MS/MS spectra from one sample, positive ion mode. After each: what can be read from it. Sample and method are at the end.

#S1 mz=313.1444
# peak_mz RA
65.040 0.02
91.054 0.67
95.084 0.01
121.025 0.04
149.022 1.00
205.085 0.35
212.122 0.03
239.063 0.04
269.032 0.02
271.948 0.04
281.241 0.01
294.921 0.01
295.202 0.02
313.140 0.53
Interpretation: Candidate ion formulas, none certain: C19H21O4+ 0.80. Top candidate: [M+H]+ of C19H20O4. Under C19H21O4+: assigned ions: 205.085 C12H13O3+, 149.022 C8H5O3+, 91.054 C7H7+. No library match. Observed at 4.8 min.

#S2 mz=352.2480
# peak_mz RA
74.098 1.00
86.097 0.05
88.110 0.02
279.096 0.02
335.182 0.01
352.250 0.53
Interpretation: Composition C20H34NO4+; not identified further. This scan alone may not settle the call. Observed at 6.9 min.

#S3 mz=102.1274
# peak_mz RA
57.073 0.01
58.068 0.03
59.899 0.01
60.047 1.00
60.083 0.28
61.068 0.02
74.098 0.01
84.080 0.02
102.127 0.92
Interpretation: Ion formula probably C6H16N+. Much of the strong signal is not assigned to this ion. Observed at 6.4 min.

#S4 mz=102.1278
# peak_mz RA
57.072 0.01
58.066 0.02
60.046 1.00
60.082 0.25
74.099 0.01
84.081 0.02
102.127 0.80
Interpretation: Ion formula probably C6H16N+. Observed at 6.8 min.

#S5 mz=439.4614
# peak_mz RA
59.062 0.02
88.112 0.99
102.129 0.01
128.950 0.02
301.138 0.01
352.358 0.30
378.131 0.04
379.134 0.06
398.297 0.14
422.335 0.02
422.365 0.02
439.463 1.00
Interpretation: Composition C28H59N2O+; not identified further. This scan alone may not settle the call. Estimated probability 0.91. Observed at 5.4 min.
Peak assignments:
88.112 = C5H14N+
439.463 = C28H59N2O+ precursor

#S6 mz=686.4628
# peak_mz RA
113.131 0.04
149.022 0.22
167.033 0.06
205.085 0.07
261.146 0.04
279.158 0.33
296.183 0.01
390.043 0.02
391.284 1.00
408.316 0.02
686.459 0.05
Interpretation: Ion formula probably C40H64NO8+. This ion alone may not settle the call. Estimated probability 0.87. Observed at 4.3 min.
Peak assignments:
149.022 = C8H5O3+
167.033 = C8H7O4+
205.085 = C12H13O3+
279.158 = C16H23O4+
391.284 = C24H39O4+
686.459 = C40H64NO8+ precursor

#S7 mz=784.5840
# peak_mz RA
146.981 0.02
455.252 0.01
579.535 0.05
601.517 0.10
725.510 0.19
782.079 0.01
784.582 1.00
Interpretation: Ion formula probably C42H84NNaO8P+. Estimated probability 0.63. Observed at 7.1 min.
Peak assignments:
146.981 = C2H5NaO4P+
579.535 = C37H71O4+
725.510 = C39H75NaO8P+ (loss of C3H9N)
784.582 = C42H84NNaO8P+ precursor

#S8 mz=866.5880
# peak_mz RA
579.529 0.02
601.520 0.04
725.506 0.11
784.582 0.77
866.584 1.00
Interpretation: Likely the lipid PS 40:2 (C46H86NO10P, [M+Na]+). This ion alone may not settle the call. Estimated probability 0.80. Observed at 7.2 min.
Peak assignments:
601.520 = C39H69O4+
866.584 = C46H86NNaO10P+ precursor

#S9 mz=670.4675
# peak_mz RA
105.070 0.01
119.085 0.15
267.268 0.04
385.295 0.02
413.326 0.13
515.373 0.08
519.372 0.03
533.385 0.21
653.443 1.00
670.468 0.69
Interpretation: Ion formula probably C40H64NO7+. Observed at 5.5 min.

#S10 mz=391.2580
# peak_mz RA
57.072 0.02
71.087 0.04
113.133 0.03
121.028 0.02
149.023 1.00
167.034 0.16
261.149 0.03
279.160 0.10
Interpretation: Candidate ion formulas, none certain: C22H35N2O4+ 0.18. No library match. Observed at 4.4 min.

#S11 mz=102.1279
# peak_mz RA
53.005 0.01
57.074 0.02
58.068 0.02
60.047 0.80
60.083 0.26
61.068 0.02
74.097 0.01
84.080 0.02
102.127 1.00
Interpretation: Ion formula probably C6H16N+. Observed at 7.5 min.

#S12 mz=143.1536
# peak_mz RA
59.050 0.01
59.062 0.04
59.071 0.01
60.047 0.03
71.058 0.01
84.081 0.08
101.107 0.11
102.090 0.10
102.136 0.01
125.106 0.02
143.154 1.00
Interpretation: Mass differences fit C3H6 to 101.107. Low-mass fragments fit 101.107 C5H13N2+. No formula scored well. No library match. Observed at 7.5 min.

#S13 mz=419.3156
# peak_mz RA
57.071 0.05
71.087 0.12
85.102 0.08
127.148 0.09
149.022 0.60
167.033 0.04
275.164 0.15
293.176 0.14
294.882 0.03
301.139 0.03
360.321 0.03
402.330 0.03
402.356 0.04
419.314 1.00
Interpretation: Ion C26H43O4+, likely [M+H]+ of C26H42O4; structure open. This scan alone may not settle the call. Estimated probability 0.84. Observed at 4.5 min.
Candidates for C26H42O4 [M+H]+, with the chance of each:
Diisononyl phthalate, CC(C)CCCCCCOC(=O)c1ccccc1C(=O)OCCCCCCC(C)C (0.25)
Bis(3,5,5-trimethylhexyl) phthalate, CC(CCOC(=O)c1ccccc1C(=O)OCCC(C)CC(C)(C)C)CC(C)(C)C (0.04)
bis(4,5-dimethylheptyl) benzene-1,2-dicarboxylate, CCC(C)C(C)CCCOC(=O)c1ccccc1C(=O)OCCCC(C)C(C)CC (0.04)
none of these (0.67)
Peak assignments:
85.102 = C6H13+
127.148 = C9H19+
149.022 = C8H5O3+
167.033 = C8H7O4+
275.164 = C17H23O3+
419.314 = C26H43O4+ precursor

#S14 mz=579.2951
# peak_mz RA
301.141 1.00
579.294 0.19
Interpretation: Ion formula probably C32H44NaO8+. This scan alone may not settle the call. Estimated probability 0.75. Observed at 7.5 min.
Peak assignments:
301.141 = C16H22NaO4+
579.294 = C32H44NaO8+ precursor

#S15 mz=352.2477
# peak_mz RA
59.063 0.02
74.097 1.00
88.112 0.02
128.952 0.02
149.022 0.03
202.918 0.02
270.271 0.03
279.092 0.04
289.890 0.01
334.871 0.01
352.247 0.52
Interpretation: Composition C20H34NO4+; not identified further. This scan alone may not settle the call. Observed at 4.4 min.

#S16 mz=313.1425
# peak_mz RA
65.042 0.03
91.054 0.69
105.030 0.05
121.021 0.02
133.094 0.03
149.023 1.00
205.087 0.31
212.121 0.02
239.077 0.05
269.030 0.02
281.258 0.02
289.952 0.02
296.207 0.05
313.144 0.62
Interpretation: Low-mass fragments fit 91.054 C7H7+. Candidate ion formulas, none certain: C14H22ClN4O2+ 0.13. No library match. Observed at 6.8 min.

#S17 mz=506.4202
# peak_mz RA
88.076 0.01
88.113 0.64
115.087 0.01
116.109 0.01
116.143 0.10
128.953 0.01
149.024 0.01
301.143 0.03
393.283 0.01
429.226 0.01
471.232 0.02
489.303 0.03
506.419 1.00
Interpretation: Candidate ion formulas, none certain: C31H56NO4+ 0.85. Under C31H56NO4+: fragments: 116.143 C7H18N+, 88.113 C5H14N+. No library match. Observed at 4.9 min.

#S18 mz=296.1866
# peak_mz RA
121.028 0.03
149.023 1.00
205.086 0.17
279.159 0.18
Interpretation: [M+NH4]+ of C16H22O4; a weak lead is Dibutyl phthalate, CCCCOC(=O)c1ccccc1C(=O)OCCCC or something close to it. Estimated probability 0.53. Observed at 6.1 min.
Candidates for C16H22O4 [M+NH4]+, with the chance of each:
Dibutyl phthalate, CCCCOC(=O)c1ccccc1C(=O)OCCCC (0.53)
Diisobutyl phthalate, CC(C)COC(=O)c1ccccc1C(=O)OCC(C)C (0.03)
none of these (0.44)
Peak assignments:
149.023 = C8H5O3+
279.159 = C16H23O4+ (loss of NH3)

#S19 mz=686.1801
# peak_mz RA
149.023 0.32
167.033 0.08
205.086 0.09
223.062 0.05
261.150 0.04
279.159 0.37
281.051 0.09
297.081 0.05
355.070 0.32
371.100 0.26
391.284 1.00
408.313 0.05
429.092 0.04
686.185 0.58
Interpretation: Reads as siloxane background ion. This scan alone may not settle the call. Estimated probability 0.93. Observed at 6.1 min.

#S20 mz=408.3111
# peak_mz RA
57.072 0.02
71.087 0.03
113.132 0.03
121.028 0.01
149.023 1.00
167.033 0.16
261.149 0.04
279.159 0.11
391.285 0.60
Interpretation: Ion C24H42NO4+, likely [M+NH4]+ of C24H38O4; structure open. Class: Benzene and substituted derivatives. Estimated probability 0.87. Observed at 4.5 min.
Candidates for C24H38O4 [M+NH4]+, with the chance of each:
Bis(2-ethylhexyl) terephthalate, CCCCC(CC)COC(=O)c1ccc(C(=O)OCC(CC)CCCC)cc1 (0.30)
bis(2-ethylhexyl) benzene-1,3-dicarboxylate, CCCCC(CC)COC(=O)c1cccc(C(=O)OCC(CC)CCCC)c1 (0.09)
dioctyl benzene-1,4-dicarboxylate, CCCCCCCCOC(=O)c1ccc(C(=O)OCCCCCCCC)cc1 (0.06)
bis(6-methylheptyl) benzene-1,3-dicarboxylate, CC(C)CCCCCOC(=O)c1cccc(C(=O)OCCCCCC(C)C)c1 (0.04)
dioctyl benzene-1,3-dicarboxylate, CCCCCCCCOC(=O)c1cccc(C(=O)OCCCCCCCC)c1 (0.04)
none of these (0.47)
Peak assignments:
149.023 = C8H5O3+
167.033 = C8H7O4+
279.159 = C16H23O4+
391.285 = C24H39O4+ (loss of NH3)

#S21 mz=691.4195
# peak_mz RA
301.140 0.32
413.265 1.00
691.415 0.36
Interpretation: Ion formula probably C40H60NaO8+. Estimated probability 0.89. Observed at 4.3 min.
Peak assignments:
301.140 = C16H22NaO4+
413.265 = C24H38NaO4+
691.415 = C40H60NaO8+ precursor

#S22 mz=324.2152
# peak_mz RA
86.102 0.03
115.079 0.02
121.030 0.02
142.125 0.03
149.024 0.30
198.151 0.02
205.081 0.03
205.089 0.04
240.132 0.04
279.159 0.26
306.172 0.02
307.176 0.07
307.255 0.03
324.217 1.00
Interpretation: Ion C18H30NO4+, likely [M+NH4]+ of C18H26O4; structure open. Class: Benzene and substituted derivatives. This scan alone may not settle the call. Estimated probability 0.87. Observed at 7.6 min.
Peak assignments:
149.024 = C8H5O3+
279.159 = C16H23O4+ (loss of C2H7N)
324.217 = C18H30NO4+ precursor

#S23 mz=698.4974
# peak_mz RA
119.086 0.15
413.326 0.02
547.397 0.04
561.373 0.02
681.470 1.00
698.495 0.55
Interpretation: Ion formula probably C42H68NO7+. Estimated probability 0.58. Observed at 6.2 min.
Candidates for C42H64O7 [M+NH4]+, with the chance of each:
CCCCCCCCCCCCCCCCCC(=O)OCC(O)C1OC(c2ccc(C)c(C)c2)OC2COC(c3ccc(C)c(C)c3)OC21 (0.14)
none of these (0.86)
Peak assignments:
119.086 = C9H11+
681.470 = C42H65O7+ (loss of NH3)
698.495 = C42H68NO7+ precursor

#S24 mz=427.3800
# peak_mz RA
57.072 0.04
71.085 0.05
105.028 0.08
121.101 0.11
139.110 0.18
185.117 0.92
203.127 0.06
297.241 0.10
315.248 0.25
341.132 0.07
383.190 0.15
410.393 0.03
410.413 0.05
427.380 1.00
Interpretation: Low-mass fragments fit 121.101 C9H13+, 71.085 C5H11+. Candidate ion formulas, none certain: C26H51O4+ 0.37. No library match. Observed at 5.6 min.

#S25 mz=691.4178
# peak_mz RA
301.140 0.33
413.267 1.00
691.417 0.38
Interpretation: Ion formula probably C40H60NaO8+. Estimated probability 0.89. Observed at 6.9 min.
Peak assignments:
301.140 = C16H22NaO4+
413.267 = C26H37O4+
691.417 = C40H60NaO8+ precursor

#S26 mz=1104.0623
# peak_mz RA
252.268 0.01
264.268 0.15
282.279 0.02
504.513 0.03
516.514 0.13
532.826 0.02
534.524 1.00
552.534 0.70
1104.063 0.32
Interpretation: Ion formula probably C70H139N2O6+. Much of the strong signal is not assigned to this ion. Observed at 7.2 min.

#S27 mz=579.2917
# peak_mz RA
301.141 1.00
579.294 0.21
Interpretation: Ion formula probably C32H44NaO8+. This scan alone may not settle the call. Estimated probability 0.79. Observed at 6.9 min.
Peak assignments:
301.141 = C16H22NaO4+
579.294 = C32H44NaO8+ precursor

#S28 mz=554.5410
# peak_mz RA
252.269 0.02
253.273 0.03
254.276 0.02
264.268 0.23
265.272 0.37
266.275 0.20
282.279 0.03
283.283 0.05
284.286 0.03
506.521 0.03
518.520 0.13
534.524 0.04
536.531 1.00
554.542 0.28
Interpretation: Ion formula probably C35H70NO3+. What was isolated is the M+2 isotope of that ion. Observed at 7.2 min.

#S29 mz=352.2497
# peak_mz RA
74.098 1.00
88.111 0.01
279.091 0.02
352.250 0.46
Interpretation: Composition C20H34NO4+; not identified further. This scan alone may not settle the call. Observed at 7.5 min.

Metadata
Source: Mus musculus
Sample: material: lipid standards; strain: C57BL/6; run type: standard
Project: Metabolomics Workbench ST000676 - GNPS - Effect of high fat diet and streptozotocin treatment on neuropathy
Repository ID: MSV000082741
